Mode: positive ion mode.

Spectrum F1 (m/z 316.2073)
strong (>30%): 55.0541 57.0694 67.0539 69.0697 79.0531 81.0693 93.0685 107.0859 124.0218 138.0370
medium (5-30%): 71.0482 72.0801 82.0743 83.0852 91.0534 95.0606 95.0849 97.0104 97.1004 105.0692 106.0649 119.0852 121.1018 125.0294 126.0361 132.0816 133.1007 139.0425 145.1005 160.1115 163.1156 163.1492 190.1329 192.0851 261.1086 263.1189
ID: Small ions: 107.0859 C8H11+, 81.0693 C6H9+, 67.0539 C5H7+, 57.0694 C4H9+, 55.0541 C4H7+. Tentative formulas, best first: C20H30NS+ 0.27. tR 11.0 min.

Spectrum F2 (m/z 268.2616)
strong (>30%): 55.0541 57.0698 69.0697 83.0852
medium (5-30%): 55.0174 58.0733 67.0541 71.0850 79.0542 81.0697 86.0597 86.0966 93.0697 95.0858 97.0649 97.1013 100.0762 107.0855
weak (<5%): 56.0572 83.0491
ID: Tentative composition C17H34NO+. This scan alone may not settle the call. tR 11.4 min.

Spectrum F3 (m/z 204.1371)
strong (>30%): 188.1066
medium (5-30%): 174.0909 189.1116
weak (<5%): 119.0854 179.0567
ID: Ion C13H18NO+, likely [M+H]+ of C13H17NO; structure open. tR 11.4 min.

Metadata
Sample origin: Scopalina hapalia
Preparation in this study: Lyophilized sponge extracted with CH2Cl2/CH3OH (1:1), nonpolar lipids removed, fractionated by MPLC; UHPLC-HRMS/MS in positive mode on a Bruker instrument.
This injection: extract: dichloromethane-methanol (1:1) crude extract; method: UHPLC-HRMS/MS positive mode; material: marine sponge
Data set: Scopalina crude extracts
Tags: Marine sponge
Repository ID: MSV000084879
